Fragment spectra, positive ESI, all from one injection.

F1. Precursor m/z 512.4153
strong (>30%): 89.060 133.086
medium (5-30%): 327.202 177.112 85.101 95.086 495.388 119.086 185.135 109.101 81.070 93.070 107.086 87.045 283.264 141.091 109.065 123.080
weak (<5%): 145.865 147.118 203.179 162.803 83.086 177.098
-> [M+NH4]+ of C26H54O8; a weak lead is Dodecylheptaglycol, CCCCCCCCCCCCOCCOCCOCCOCCOCCOCCOCCO or something close to it. Likely class: Organooxygen compounds. Retention time: 659 s.
Structure candidates for C26H54O8 [M+NH4]+, most likely first: Dodecylheptaglycol, CCCCCCCCCCCCOCCOCCOCCOCCOCCOCCOCCO 0.66 | none of these 0.34
Fragment ions: 81.070 = C6H9+ | 83.086 = C6H11+ | 85.101 = C6H13+ | 87.045 = C4H7O2+ | 89.060 = C4H9O2+ | 93.070 = C7H9+ | 95.086 = C7H11+ | 107.086 = C8H11+ | 109.065 = C7H9O+ | 109.101 = C8H13+ | 119.086 = C9H11+ | 123.080 = C8H11O+ | 133.086 = C6H13O3+ | 141.091 = C8H13O2+ | 147.118 = C11H15+ | 177.112 = C8H17O4+ | 203.179 = C15H23+ | 327.202 = C14H31O8+ | 495.388 = C26H55O8+

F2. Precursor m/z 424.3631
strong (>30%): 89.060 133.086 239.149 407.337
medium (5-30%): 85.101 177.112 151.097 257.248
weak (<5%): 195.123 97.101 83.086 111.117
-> [M+NH4]+ of C22H46O6; probably Laureth-5, CCCCCCCCCCCCOCCOCCOCCOCCOCCO or a near isomer. Likely class: Organooxygen compounds. Retention time: 659 s.
Structure candidates for C22H46O6 [M+NH4]+, most likely first: Laureth-5, CCCCCCCCCCCCOCCOCCOCCOCCOCCO 0.82 | none of these 0.18
Fragment ions: 85.101 = C6H13+ | 151.097 = C6H15O4+ | 239.149 = C10H23O6+ | 407.337 = C22H47O6+

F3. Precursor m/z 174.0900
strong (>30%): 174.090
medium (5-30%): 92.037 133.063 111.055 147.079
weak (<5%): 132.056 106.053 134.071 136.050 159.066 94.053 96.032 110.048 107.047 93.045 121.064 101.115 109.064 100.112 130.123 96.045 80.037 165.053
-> Neutral losses: HCN to 147.079. Small ions: 159.066 C8H7N4+, 134.071 C7H8N3+, 132.056 C7H6N3+. Retention time: 659 s.

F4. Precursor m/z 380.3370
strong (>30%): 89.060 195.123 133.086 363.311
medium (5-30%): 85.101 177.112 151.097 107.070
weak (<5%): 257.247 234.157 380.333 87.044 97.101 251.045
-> [M+NH4]+ of C20H42O5; probably 3,6,9,12-Tetraoxatetracosan-1-ol, CCCCCCCCCCCCOCCOCCOCCOCCO or a near isomer. Retention time: 660 s.
Structure candidates for C20H42O5 [M+NH4]+, most likely first: 3,6,9,12-Tetraoxatetracosan-1-ol, CCCCCCCCCCCCOCCOCCOCCOCCO 0.83 | 2-[2-[2-[2-(3-methylundecoxy)ethoxy]ethoxy]ethoxy]ethanol, CCCCCCCCC(C)CCOCCOCCOCCOCCO 0.06 | none of these 0.11
Fragment ions: 85.101 = C6H13+ | 107.070 = C4H11O3+ | 151.097 = C6H15O4+ | 195.123 = C8H19O5+ | 363.311 = C20H43O5+ | 380.333 = C20H46NO5+ (precursor)

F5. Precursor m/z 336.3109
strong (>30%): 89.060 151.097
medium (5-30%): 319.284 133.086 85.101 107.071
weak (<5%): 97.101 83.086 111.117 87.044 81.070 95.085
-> [M+NH4]+ of C18H38O4; probably Triethylene Glycol Monododecyl Ether, CCCCCCCCCCCCOCCOCCOCCO or a near isomer. Likely class: Organooxygen compounds. Retention time: 661 s.
Structure candidates for C18H38O4 [M+NH4]+, most likely first: Triethylene Glycol Monododecyl Ether, CCCCCCCCCCCCOCCOCCOCCO 0.72 | 2-[2-[2-(10-methylundecoxy)ethoxy]ethoxy]ethanol, CC(C)CCCCCCCCCOCCOCCOCCO 0.06 | 2-[2-[2-(3-methylundecoxy)ethoxy]ethoxy]ethanol, CCCCCCCCC(C)CCOCCOCCOCCO 0.05 | 2-[2-[2-(9-methylundecoxy)ethoxy]ethoxy]ethanol, CCC(C)CCCCCCCCOCCOCCOCCO 0.04 | 2-[2-[2-(5-methylundecoxy)ethoxy]ethoxy]ethanol, CCCCCCC(C)CCCCOCCOCCOCCO 0.03 | none of these 0.10
Fragment ions: 85.101 = C6H13+ | 107.071 = C4H11O3+ | 151.097 = C6H15O4+ | 319.284 = C18H39O4+

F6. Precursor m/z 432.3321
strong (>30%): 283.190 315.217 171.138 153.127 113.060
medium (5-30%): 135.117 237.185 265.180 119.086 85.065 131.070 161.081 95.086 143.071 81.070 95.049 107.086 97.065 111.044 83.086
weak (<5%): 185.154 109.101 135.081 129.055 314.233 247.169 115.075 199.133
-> C23H46NO6+; most likely C23H42O6 as [M+NH4]+. No structure assigned. Retention time: 663 s.
Fragment ions: 81.070 = C6H9+ | 83.086 = C6H11+ | 85.065 = C5H9O+ | 95.049 = C6H7O+ | 95.086 = C7H11+ | 97.065 = C6H9O+ | 107.086 = C8H11+ | 109.101 = C8H13+ | 111.044 = C6H7O2+ | 113.060 = C6H9O2+ | 119.086 = C9H11+ | 129.055 = C6H9O3+ | 131.070 = C6H11O3+ | 135.081 = C9H11O+ | 135.117 = C10H15+ | 143.071 = C7H11O3+ | 153.127 = C10H17O+ | 161.081 = C7H13O4+ | 171.138 = C10H19O2+ | 185.154 = C11H21O2+ | 237.185 = C15H25O2+ | 315.217 = C17H31O5+

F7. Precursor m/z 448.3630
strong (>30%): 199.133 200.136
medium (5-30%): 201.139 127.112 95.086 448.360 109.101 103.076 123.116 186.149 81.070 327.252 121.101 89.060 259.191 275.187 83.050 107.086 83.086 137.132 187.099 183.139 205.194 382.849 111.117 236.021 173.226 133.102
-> Best ion formula, uncertain: C24H50NO6+. Another ion of the same compound would help confirm this. Retention time: 664 s.
Fragment ions: 81.070 = C6H9+ | 83.050 = C5H7O+ | 83.086 = C6H11+ | 95.086 = C7H11+ | 103.076 = C5H11O2+ | 107.086 = C8H11+ | 109.101 = C8H13+ | 111.117 = C8H15+ | 121.101 = C9H13+ | 123.116 = C9H15+ | 127.112 = C8H15O+ | 133.102 = C10H13+ | 137.132 = C10H17+ | 186.149 = C10H20NO2+ | 199.133 = C11H19O3+ | 259.191 = C14H27O4+ | 448.360 = C24H50NO6+ (precursor)

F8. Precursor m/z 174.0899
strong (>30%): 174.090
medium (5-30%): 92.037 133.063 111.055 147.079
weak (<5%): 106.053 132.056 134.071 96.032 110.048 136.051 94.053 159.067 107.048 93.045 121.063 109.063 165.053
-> Neutral losses: HCN to 147.079. Small ions: 134.071 C7H8N3+, 132.056 C7H6N3+. Retention time: 665 s.

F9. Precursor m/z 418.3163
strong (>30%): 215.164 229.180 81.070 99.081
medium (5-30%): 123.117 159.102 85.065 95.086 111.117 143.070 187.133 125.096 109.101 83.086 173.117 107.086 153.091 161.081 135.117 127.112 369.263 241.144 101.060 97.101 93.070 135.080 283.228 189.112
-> C22H44NO6+; most likely C22H40O6 as [M+NH4]+. No structure assigned. Retention time: 666 s.
Fragment ions: 81.070 = C6H9+ | 83.086 = C6H11+ | 85.065 = C5H9O+ | 93.070 = C7H9+ | 95.086 = C7H11+ | 97.101 = C7H13+ | 99.081 = C6H11O+ | 101.060 = C5H9O2+ | 107.086 = C8H11+ | 109.101 = C8H13+ | 111.117 = C8H15+ | 123.117 = C9H15+ | 125.096 = C8H13O+ | 127.112 = C8H15O+ | 135.080 = C9H11O+ | 135.117 = C10H15+ | 143.070 = C7H11O3+ | 153.091 = C9H13O2+ | 159.102 = C8H15O3+ | 161.081 = C7H13O4+ | 173.117 = C9H17O3+ | 187.133 = C10H19O3+ | 189.112 = C9H17O4+ | 215.164 = C12H23O3+ | 229.180 = C13H25O3+ | 283.228 = C17H31O3+ | 369.263 = C21H37O5+

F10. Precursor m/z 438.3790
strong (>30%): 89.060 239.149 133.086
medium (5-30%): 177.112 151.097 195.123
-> C23H52NO6+; most likely C23H48O6 as [M+NH4]+. No structure assigned. Likely class: Organooxygen compounds. Retention time: 667 s.
Structure candidates for C23H48O6 [M+NH4]+, most likely first: 2-[2-[2-[2-(2-tridecoxyethoxy)ethoxy]ethoxy]ethoxy]ethanol, CCCCCCCCCCCCCOCCOCCOCCOCCOCCO 0.20 | CCCCCCCCCCCC(C)OCCOCCOCCOCCOCCO (in silico) 0.11 | none of these 0.69
Fragment ions: 151.097 = C6H15O4+ | 195.123 = C8H19O5+ | 239.149 = C10H23O6+

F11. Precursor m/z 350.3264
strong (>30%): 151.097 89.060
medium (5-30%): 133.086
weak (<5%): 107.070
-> [M+NH4]+ of C19H40O4; a weak lead is 2-[2-(2-tridecoxyethoxy)ethoxy]ethanol, CCCCCCCCCCCCCOCCOCCOCCO or something close to it. Likely class: Organooxygen compounds. Retention time: 668 s.
Structure candidates for C19H40O4 [M+NH4]+, most likely first: 2-[2-(2-tridecoxyethoxy)ethoxy]ethanol, CCCCCCCCCCCCCOCCOCCOCCO 0.50 | 2-[2-(2-tridecan-2-yloxyethoxy)ethoxy]ethanol, CCCCCCCCCCCC(C)OCCOCCOCCO 0.09 | none of these 0.41
Fragment ions: 107.070 = C4H11O3+ | 151.097 = C6H15O4+

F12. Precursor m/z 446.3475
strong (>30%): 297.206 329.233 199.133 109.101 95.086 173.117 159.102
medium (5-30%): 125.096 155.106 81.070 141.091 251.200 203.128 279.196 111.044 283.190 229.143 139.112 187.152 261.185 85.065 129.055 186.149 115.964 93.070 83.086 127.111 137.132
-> C24H48NO6+; most likely C24H44O6 as [M+NH4]+. No structure assigned. A better scan would help confirm this. Retention time: 669 s.
Fragment ions: 81.070 = C6H9+ | 83.086 = C6H11+ | 85.065 = C5H9O+ | 93.070 = C7H9+ | 95.086 = C7H11+ | 109.101 = C8H13+ | 111.044 = C6H7O2+ | 125.096 = C8H13O+ | 127.111 = C8H15O+ | 129.055 = C6H9O3+ | 137.132 = C10H17+ | 139.112 = C9H15O+ | 141.091 = C8H13O2+ | 155.106 = C9H15O2+ | 159.102 = C8H15O3+ | 173.117 = C9H17O3+ | 186.149 = C10H20NO2+ | 199.133 = C11H19O3+ | 203.128 = C10H19O4+ | 329.233 = C18H33O5+

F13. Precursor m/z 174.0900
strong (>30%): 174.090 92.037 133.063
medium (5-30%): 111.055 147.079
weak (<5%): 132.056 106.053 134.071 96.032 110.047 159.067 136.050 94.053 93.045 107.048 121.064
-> Neutral losses: HCN to 147.079. Small ions: 134.071 C7H8N3+, 132.056 C7H6N3+. Retention time: 671 s.

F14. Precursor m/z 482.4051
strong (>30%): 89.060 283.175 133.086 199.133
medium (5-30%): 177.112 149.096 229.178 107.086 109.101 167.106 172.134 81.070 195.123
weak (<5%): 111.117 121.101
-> C25H56NO7+; most likely C25H52O7 as [M+NH4]+. No structure assigned. Likely class: Organooxygen compounds. Retention time: 673 s.
Structure candidates for C25H52O7 [M+NH4]+, most likely first: CCCCCCCCCCCCCOCCOCCOCCOCCOCCOCCO 0.28 | CCCCCCCCCCCC(C)OCCOCCOCCOCCOCCOCCO (in silico) 0.06 | none of these 0.66
Fragment ions: 81.070 = C6H9+ | 107.086 = C8H11+ | 109.101 = C8H13+ | 111.117 = C8H15+ | 121.101 = C9H13+ | 149.096 = C10H13O+ | 167.106 = C10H15O2+ | 172.134 = C9H18NO2+ | 195.123 = C8H19O5+ | 199.133 = C11H19O3+ | 283.175 = C12H27O7+

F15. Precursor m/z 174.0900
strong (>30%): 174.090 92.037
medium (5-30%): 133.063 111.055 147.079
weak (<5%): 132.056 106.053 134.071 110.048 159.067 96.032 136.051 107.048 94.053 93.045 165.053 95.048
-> Neutral losses: HCN to 147.079. Small ions: 134.071 C7H8N3+, 132.056 C7H6N3+. Retention time: 677 s.

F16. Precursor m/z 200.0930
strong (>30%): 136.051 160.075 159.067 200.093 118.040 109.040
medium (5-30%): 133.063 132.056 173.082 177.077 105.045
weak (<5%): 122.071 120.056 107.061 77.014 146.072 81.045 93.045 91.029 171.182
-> Composition C10H10N5+; not identified further. Retention time: 679 s.
Fragment ions: 105.045 = C6H5N2+ | 118.040 = C6H4N3+ | 122.071 = C6H8N3+ | 132.056 = C7H6N3+ | 133.063 = C7H7N3+• | 159.067 = C8H7N4+ | 160.075 = C8H8N4+• | 173.082 = C9H9N4+ | 200.093 = C10H10N5+ (precursor)

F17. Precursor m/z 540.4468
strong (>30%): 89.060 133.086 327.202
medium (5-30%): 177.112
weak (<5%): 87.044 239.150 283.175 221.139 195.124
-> [M+NH4]+ of C28H58O8; a weak lead is CCCCCCCCCCCCCCOCCOCCOCCOCCOCCOCCOCCO or something close to it. Likely class: Organooxygen compounds. Retention time: 679 s.
Structure candidates for C28H58O8 [M+NH4]+, most likely first: CCCCCCCCCCCCCCOCCOCCOCCOCCOCCOCCOCCO 0.61 | none of these 0.39
Fragment ions: 327.202 = C14H31O8+

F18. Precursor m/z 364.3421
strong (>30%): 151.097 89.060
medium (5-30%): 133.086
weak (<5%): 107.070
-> [M+NH4]+ of C20H42O4; a weak lead is 2-[2-(2-tetradecoxyethoxy)ethoxy]ethanol, CCCCCCCCCCCCCCOCCOCCOCCO or something close to it. Likely class: Organooxygen compounds. Retention time: 682 s.
Structure candidates for C20H42O4 [M+NH4]+, most likely first: 2-[2-(2-tetradecoxyethoxy)ethoxy]ethanol, CCCCCCCCCCCCCCOCCOCCOCCO 0.60 | none of these 0.40
Fragment ions: 151.097 = C6H15O4+

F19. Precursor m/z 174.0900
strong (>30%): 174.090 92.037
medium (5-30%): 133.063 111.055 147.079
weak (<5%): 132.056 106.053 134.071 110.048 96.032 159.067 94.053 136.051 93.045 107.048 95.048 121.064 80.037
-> Neutral losses: HCN to 147.079. Small ions: 134.071 C7H8N3+, 132.056 C7H6N3+. Retention time: 683 s.

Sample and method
Source given for the study: environmental samples
Mass spectrometer: Q Exactive
Material: reef water dissolved organic matter
Setting: coral reef
Data set: Moorea2021 Diel PearlJam Recharge
